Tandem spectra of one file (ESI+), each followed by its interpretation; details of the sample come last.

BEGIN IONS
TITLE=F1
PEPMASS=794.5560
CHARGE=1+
147.1167 10 C11H15+
325.2523 45 C23H33O+
326.2556 4
335.2368 5 C24H31O+
353.2476 14 C24H33O2+
371.2581 100 C24H35O3+
372.2617 9
389.2687 65 C24H37O4+
390.2719 6
406.2952 12 C24H40NO4+
END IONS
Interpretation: Ion C48H76NO8+, likely [2M+NH4]+ of C24H36O4; structure open. Likely class: Steroids and steroid derivatives. Another ion of the same compound would help confirm this. Retention 4.8 min.

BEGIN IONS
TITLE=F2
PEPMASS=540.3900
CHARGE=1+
81.0700 69 C6H9+
93.0699 43 C7H9+
95.0855 67 C7H11+
107.0855 45 C8H11+
109.1012 46 C8H13+
121.1011 40
136.0756 49
165.0545 43 C9H9O3+
166.0862 40 C9H12NO2+
182.0811 100 C9H12NO3+
END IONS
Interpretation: Tentative composition C30H54NO7+. A better scan would help confirm this. Retention 5.1 min.

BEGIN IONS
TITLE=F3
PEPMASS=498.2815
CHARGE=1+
57.0704 19 C4H9+
71.0858 15 C5H11+
81.0700 17 C6H9+
88.0393 69 C3H6NO2+
95.0855 22 C7H11+
106.0498 39 C3H8NO3+
155.0104 38 C3H8O5P+
184.0733 57 C5H15NO4P+
185.0769 17
313.2729 100 C19H37O3+ loss of C3H8NO6P
END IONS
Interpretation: Probably LPS 16:0, C22H44NO9P, as [M+H]+. Retention 5.1 min.

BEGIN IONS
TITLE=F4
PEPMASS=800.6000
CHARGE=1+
319.2415 6 C24H31+
337.2521 36 C24H33O+
338.2556 7
355.2632 100 C24H35O2+
356.2664 18
357.2784 20 C24H37O2+
373.2737 57 C24H37O3+
374.2770 10
408.3107 53 C24H42NO4+
409.3141 9
END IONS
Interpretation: Tentative composition C48H82NO8+. Another ion of the same compound would help confirm this. Retention 5.0 min.

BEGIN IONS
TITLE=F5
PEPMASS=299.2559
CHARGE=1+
57.0704 46 C4H9+
69.0702 22 C5H9+
71.0858 41 C5H11+
81.0700 26 C6H9+
83.0857 21 C6H11+
85.1013 20 C6H13+
95.0855 35 C7H11+
109.1012 20 C8H13+ loss of C10H22O3
281.2107 37
299.2575 100 precursor
END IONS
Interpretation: Probably MG 15:0, C18H36O4, as [M+H-H2O]+. Retention 4.9 min.

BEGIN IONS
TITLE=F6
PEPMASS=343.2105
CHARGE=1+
71.0859 48 C5H11+
81.0701 40 C6H9+
95.0855 96 C7H11+
97.1012 43 C7H13+
99.0805 61 C6H11O+
109.1012 100 C8H13+
125.0961 56 C8H13O+
137.0961 43 C9H13O+
155.1067 62 C9H15O2+ loss of C9H16O4
189.1121 64 C9H17O4+ loss of C9H14O2
END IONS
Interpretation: Ion C18H31O6+, likely [M+H]+ of C18H30O6; structure open. Retention 4.9 min.

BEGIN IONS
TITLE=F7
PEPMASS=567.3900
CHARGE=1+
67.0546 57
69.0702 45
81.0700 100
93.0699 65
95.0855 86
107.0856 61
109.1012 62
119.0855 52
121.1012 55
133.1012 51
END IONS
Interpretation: By mass alone: 119.0855 C9H11+, 109.1012 C8H13+, 107.0856 C8H11+, 95.0855 C7H11+, 93.0699 C7H9+, 81.0700 C6H9+, 69.0702 C5H9+, 67.0546 C5H7+. Candidate ion formulas, none certain: C32H55O8+ (score 0.44, explains 100%). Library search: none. Retention 5.1 min.

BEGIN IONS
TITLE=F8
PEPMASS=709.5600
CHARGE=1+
69.0702 46 C5H9+
81.0700 47 C6H9+
83.0856 60 C6H11+
95.0855 51 C7H11+
97.1012 62 C7H13+
245.2262 48 C18H29+
263.2367 63 C18H31O+
281.2470 80 C18H33O2+
299.2573 66 C18H35O3+
357.2788 100 C24H37O2+
END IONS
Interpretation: Tentative composition C42H77O8+. Retention 5.0 min.

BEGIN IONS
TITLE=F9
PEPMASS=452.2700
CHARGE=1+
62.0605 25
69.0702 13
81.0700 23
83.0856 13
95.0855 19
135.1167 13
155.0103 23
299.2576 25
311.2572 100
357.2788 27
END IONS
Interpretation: By mass alone: 95.0855 C7H11+, 83.0856 C6H11+, 81.0700 C6H9+, 69.0702 C5H9+, 62.0605 C2H8NO+. No confident formula. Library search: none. Retention 5.0 min.

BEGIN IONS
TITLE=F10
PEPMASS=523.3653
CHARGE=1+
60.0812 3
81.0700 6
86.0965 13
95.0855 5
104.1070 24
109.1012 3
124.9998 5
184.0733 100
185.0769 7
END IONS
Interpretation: By mass alone: 104.1070 C5H14NO+, 86.0965 C5H12N+, 81.0700 C6H9+. No confident formula. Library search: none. Retention 5.2 min.

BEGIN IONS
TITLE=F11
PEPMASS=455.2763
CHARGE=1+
57.0340 6 C3H5O+
57.0704 6 C4H9+
69.0702 7 C5H9+
83.0857 8 C6H11+
97.1012 8 C7H13+
98.9842 43 H4O4P+
155.0104 100 C3H8O5P+
173.0210 15 C3H10O6P+
229.0472 13 C6H14O7P+
313.2730 7 C19H37O3+ loss of C2H7O5P
END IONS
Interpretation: A weak lead: LPG O-15:1, C21H43O8P, [M+H]+. Retention 5.0 min.

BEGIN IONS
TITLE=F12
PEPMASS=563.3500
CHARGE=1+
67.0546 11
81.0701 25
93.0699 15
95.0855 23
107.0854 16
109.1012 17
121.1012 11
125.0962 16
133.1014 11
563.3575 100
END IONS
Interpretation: By mass alone: 109.1012 C8H13+, 107.0854 C8H11+, 95.0855 C7H11+, 93.0699 C7H9+, 81.0701 C6H9+, 67.0546 C5H7+. Candidate ion formulas, none certain: C32H52O6P+ (score 0.24, explains 100%). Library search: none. Retention 4.9 min.

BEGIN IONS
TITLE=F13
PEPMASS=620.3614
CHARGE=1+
97.1012 37 C7H13+
107.0855 15 C8H11+
125.0961 57 C8H13O+
153.0910 17 C9H13O2+
171.1016 12 C9H15O3+
189.1120 51 C9H17O4+
227.1279 100 C12H19O4+
245.1383 13 C12H21O5+
397.2222 35 C21H33O7+
415.2325 46 C21H35O8+
END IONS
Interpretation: Tentative composition C30H54NO12+. Retention 4.9 min.

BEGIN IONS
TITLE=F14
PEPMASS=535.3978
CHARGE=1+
67.0546 56 C5H7+
69.0702 46 C5H9+
81.0700 90 C6H9+
93.0700 52 C7H9+
95.0855 100 C7H11+
107.0855 45 C8H11+
109.1012 78 C8H13+
119.0855 39 C9H11+
121.1012 52
133.1011 35
END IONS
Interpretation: Ion C32H55O6+, likely [M+H]+ of C32H54O6; structure open. Retention 5.2 min.
Possible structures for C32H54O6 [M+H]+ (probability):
  C=CC=CC(C)C1OC(=O)CCC=CC(C)C(O)CC(O)C=CC(C)C(O)C(C)CC(C)CCC(O)C1C, p=0.21
  C=CC=CC(C)C(O)C(C)C1CCC(C)CC(C)C(O)C(C)C=CC(O)CC(O)C(C)C=CCCC(=O)O1, p=0.03
  other, p=0.76

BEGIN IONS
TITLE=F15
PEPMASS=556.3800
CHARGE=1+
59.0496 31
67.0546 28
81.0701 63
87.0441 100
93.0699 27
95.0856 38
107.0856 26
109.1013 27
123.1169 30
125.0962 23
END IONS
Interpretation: By mass alone: 123.1169 C9H15+, 109.1013 C8H13+, 107.0856 C8H11+, 95.0856 C7H11+, 93.0699 C7H9+, 87.0441 C4H7O2+, 81.0701 C6H9+, 67.0546 C5H7+, 59.0496 C3H7O+. Candidate ion formulas, none certain: C37H50NO3+ (score 0.15, explains 100%). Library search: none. Retention 5.1 min.

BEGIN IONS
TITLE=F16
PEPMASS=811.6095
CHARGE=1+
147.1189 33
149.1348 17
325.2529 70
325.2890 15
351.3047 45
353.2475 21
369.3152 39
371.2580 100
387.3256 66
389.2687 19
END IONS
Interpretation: No confident formula. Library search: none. Retention 4.8 min.

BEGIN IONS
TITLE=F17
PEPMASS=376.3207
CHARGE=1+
81.0701 13 C6H9+
83.0856 14 C6H11+
96.0444 34 C5H6NO+
97.1012 40 C7H13+
107.0855 24 C8H11+
125.0961 69 C8H13O+
135.0804 22 C9H11O+
153.0911 24 C9H13O2+
189.1121 26
217.1436 100
END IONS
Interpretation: Composition C24H42NO2+; not identified further. Likely class: Steroids and steroid derivatives. A better scan would help confirm this. Retention 5.1 min.

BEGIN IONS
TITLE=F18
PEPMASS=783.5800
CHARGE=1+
121.1012 7
135.1167 7
215.1796 8 C16H23+
337.2521 14 C24H33O+
339.2683 14 C24H35O+
355.2633 37 C24H35O2+
356.2668 11
357.2789 100 C24H37O2+
358.2821 9
373.2737 17 C24H37O3+
END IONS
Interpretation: Tentatively CC(CCC(=O)O)C1CCC2C3C(O)CC4CC(OC(=O)CCC(C)C5CCC6C7C(O)CC8CC(O)CCC8(C)C7CC(O)C56C)CCC4(C)C3CCC12C or a related isomer (C48H78O8, [M+H]+). Retention 5.0 min.
Possible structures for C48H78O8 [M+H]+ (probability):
  CC(CCC(=O)O)C1CCC2C3C(O)CC4CC(OC(=O)CCC(C)C5CCC6C7C(O)CC8CC(O)CCC8(C)C7CC(O)C56C)CCC4(C)C3CCC12C, p=0.38
  CC(CCC(=O)OC1CCC2(C)C(C1)CC(O)C1C2CC(O)C2(C)C(C(C)CCC(=O)O)CCC12)C1CCC2C3CCC4CC(O)CCC4(C)C3CC(O)C12C, p=0.10
  CC(CCC(=O)OC1CCC2(C)C(C1)CC(O)C1C2CC(O)C2(C)C(C(C)CCC(=O)O)CCC12)C1CCC2C3C(O)CC4CC(O)CCC4(C)C3CCC12C, p=0.07
  other, p=0.45

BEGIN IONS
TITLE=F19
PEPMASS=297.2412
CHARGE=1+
57.0704 56 C4H9+
67.0546 52 C5H7+
69.0702 60 C5H9+
71.0858 45 C5H11+
81.0700 92 C6H9+
83.0856 53 C6H11+
95.0855 100 C7H11+
109.1012 57 C8H13+ loss of C10H20O3
121.1012 54
279.2314 55 C18H31O2+ loss of H2O
END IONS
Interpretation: A weak lead: FA 18:1;O2, C18H34O4, [M+H-H2O]+. Retention 5.2 min.

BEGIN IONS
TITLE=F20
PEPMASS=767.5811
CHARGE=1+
81.0700 8 C6H9+
135.1167 9
149.1326 7 C11H17+
175.1481 7 C13H19+
195.1378 7 C12H19O2+
215.1795 10 C16H23+
221.1537 7 C14H21O2+
339.2682 14 C24H35O+
357.2790 100 C24H37O2+
358.2822 11
END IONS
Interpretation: Tentatively CC(CCC(=O)OC1CCC2(C)C(CCC3C2CC(O)C2(C)C(C(C)CCC(=O)O)CCC32)C1)C1CCC2C3CCC4CC(O)CCC4(C)C3CC(O)C12C or a related isomer (C48H78O7, [M+H]+). Likely class: Steroids and steroid derivatives. Retention 5.0 min.

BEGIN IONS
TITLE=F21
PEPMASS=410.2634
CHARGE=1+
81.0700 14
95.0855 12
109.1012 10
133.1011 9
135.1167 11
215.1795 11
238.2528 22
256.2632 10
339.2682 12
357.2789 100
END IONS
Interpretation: Tentative composition C19H41NO6P+. A better scan would help confirm this. Much of the strong signal is not assigned to this ion. Retention 4.9 min.

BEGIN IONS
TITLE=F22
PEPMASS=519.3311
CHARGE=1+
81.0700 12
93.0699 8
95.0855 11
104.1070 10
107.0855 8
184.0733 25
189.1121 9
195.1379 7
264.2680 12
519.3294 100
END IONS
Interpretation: By mass alone: 107.0855 C8H11+, 104.1070 C5H14NO+, 95.0855 C7H11+, 93.0699 C7H9+, 81.0700 C6H9+. No confident formula. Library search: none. Retention 4.9 min.

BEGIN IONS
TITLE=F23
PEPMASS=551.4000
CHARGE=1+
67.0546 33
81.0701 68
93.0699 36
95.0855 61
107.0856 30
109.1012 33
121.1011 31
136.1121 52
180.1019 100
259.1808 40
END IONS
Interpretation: By mass alone: 136.1121 C9H14N+, 109.1012 C8H13+, 107.0856 C8H11+, 95.0855 C7H11+, 93.0699 C7H9+, 81.0701 C6H9+, 67.0546 C5H7+. No confident formula. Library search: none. Retention 5.1 min.

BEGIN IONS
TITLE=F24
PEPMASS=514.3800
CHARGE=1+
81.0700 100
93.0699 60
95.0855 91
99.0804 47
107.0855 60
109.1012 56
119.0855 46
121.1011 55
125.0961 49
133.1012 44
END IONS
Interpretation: By mass alone: 119.0855 C9H11+, 109.1012 C8H13+, 107.0855 C8H11+, 95.0855 C7H11+, 93.0699 C7H9+, 81.0700 C6H9+. No confident formula. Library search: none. Retention 4.9 min.

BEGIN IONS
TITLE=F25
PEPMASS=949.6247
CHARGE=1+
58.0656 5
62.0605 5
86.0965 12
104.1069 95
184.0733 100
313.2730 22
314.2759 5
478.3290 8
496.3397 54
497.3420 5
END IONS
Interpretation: By mass alone: 104.1069 C5H14NO+, 86.0965 C5H12N+, 58.0656 C3H8N+. No confident formula. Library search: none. Retention 5.1 min.

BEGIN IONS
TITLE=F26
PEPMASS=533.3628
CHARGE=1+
67.0546 11 C5H7+
81.0700 15 C6H9+
95.0855 10 C7H11+
109.1012 12 C8H13+
147.1168 9 C11H15+
165.1024 17 C9H13N2O+
287.2113 84 C18H27N2O+
315.2063 34 C19H27N2O2+
333.2169 100 C19H29N2O3+
351.2280 43 C19H31N2O4+ loss of C11H18O2
END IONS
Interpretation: Tentative composition C30H49N2O6+. Retention 5.0 min.

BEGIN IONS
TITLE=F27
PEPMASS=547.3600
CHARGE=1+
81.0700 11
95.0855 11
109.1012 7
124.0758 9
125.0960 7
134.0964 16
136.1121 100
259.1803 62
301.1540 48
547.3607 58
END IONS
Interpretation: Tentative composition C30H52NaO7+. Another ion of the same compound would help confirm this. Much of the strong signal is not assigned to this ion. Retention 5.0 min.

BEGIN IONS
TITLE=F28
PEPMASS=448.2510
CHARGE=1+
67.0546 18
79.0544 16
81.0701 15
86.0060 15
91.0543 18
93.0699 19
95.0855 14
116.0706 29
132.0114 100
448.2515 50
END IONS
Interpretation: Candidate ion formulas, none certain: C25H38NO4S+ (score 0.64, explains 100%). The first would be C25H37NO4S as [M+H]+. Under C25H38NO4S+: fragments: 132.0114 C4H6NO2S+, 116.0706 C5H10NO2+, 95.0855 C7H11+, 93.0699 C7H9+, 91.0543 C7H7+, 86.0060 C3H4NS+, 81.0701 C6H9+, 79.0544 C6H7+, 67.0546 C5H7+. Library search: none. Retention 4.9 min.

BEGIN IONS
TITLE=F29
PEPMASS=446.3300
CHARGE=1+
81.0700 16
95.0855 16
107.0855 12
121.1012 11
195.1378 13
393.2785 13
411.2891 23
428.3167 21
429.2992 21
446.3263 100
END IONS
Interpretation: By mass alone: 107.0855 C8H11+, 95.0855 C7H11+, 81.0700 C6H9+. No confident formula. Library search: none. Retention 5.2 min.

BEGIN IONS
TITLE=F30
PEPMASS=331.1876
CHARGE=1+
81.0701 9 C6H9+
95.0855 15 C7H11+
107.0855 7 C8H11+
109.1012 11 C8H13+
121.1012 13
123.1168 6 C9H15+
133.1012 6
135.1168 6
144.0211 17
331.1877 100 precursor
END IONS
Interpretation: Tentative composition C18H28NaO4+. Retention 5.2 min.

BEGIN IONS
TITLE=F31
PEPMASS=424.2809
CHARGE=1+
81.0700 6 C6H9+
84.0809 10 C5H10N+
149.0961 30 C10H13O+
155.0104 8 C3H8O5P+
189.1273 13 C13H17O+
252.2684 100 C17H34N+ loss of C3H9O6P
253.2716 6
270.2787 48 C17H36NO+ loss of C3H7O5P
406.2713 21 C20H41NO5P+ loss of H2O
424.2815 24 precursor
END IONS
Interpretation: Probably LPE O-15:1, C20H42NO6P, as [M+H]+. Retention 5.0 min.

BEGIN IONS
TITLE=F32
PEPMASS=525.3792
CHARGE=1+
67.0546 38 C5H7+
69.0702 36 C5H9+
81.0700 77 C6H9+
93.0699 38 C7H9+
95.0856 100 C7H11+
99.0804 33 C6H11O+
107.0855 30 C8H11+
109.1012 37 C8H13+
121.1011 41
135.1167 31
END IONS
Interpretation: Tentative composition C30H53O7+. Retention 5.1 min.
Possible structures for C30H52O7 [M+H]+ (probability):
  Cubensic acid, CCC(C)CC(C=C(C)C(O)C(C)C=CC(O)C(C)C=CC(O)C(C)C=C(C)C(O)C(C)C(=O)O)CO, p=0.10
  other, p=0.90

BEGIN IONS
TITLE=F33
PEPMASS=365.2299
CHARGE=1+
67.0546 7 C5H7+
71.0858 9 C5H11+
81.0700 6 C6H9+
99.0805 6 C6H11O+
107.0855 7 C8H11+
109.1012 6 C8H13+
165.0910 16 C10H13O2+
193.1223 100 C12H17O2+ loss of C9H16O3
291.1949 17 C18H27O3+ loss of C3H6O2
365.2321 8 precursor
END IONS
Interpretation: Ion C21H33O5+, likely [M+H]+ of C21H32O5; structure open. A better scan would help confirm this. Retention 5.0 min.
Possible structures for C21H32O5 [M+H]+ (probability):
  CC(C)=CCC(O)C1(O)C(O)=C(C(=O)CC(C)C)C(=O)C1CC=C(C)C, p=0.17
  CCC(C)C(=O)C1=C(O)C(O)(C(O)CC=C(C)C)C(CC=C(C)C)C1=O, p=0.09
  CC(C)=CCC1=C(O)C(O)(CCC(C)C)C(=O)C(C(=O)CC(C)C)=C1O, p=0.03
  other, p=0.71

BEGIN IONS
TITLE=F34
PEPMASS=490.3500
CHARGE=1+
67.0546 17 C5H7+
72.0810 27 C4H10N+
81.0700 23 C6H9+
85.0285 100 C4H5O2+
93.0699 20 C7H9+
95.0855 21 C7H11+
120.0808 18 C8H10N+
125.0961 25 C8H13O+
189.1121 25 C9H17O4+
490.3525 65 precursor
END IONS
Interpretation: A weak lead: CAR 22:5;O, C29H47NO5, [M+H]+. Retention 5.1 min.

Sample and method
Organism or sample type: Homo sapiens
MS platform: Q Exactive
Preparation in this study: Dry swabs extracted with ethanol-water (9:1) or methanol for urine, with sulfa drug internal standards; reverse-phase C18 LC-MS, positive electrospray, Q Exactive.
Sample metadata: clinical group: healthy; extract: ethanol-water (9:1); method: C18 positive ESI, Q Exactive; material: feces
Study: Amerindians UrbanizationGradient
Tags: feces, urine, skin, urban
Repository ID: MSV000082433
